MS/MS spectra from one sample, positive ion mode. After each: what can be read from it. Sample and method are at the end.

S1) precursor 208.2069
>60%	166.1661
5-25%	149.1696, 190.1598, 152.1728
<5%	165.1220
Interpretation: Tentative composition C14H26N+. Much of the strong signal is not assigned to this ion. Eluted at 1996 s.

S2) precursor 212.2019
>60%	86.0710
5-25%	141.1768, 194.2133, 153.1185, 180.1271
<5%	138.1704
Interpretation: Tentative composition C13H26NO+. A better scan would help confirm this. Much of the strong signal is not assigned to this ion. Eluted at 1995 s.

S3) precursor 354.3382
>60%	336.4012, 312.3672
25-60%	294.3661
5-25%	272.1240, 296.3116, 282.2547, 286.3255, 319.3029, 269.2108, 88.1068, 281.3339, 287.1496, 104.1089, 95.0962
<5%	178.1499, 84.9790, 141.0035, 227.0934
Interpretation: Tentative composition C22H44NO2+. A better scan would help confirm this. Much of the strong signal is not assigned to this ion. Eluted at 1997 s.

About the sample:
Sample origin: Homo sapiens
MS platform: LTQ Orbitrap Velos
Preparation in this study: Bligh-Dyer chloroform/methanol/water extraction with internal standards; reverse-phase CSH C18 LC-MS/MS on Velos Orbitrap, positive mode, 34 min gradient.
Material: cells
Time: 48 h
Strain: HEK293T
Treatment: viral protein NSP13 plasmid
Project: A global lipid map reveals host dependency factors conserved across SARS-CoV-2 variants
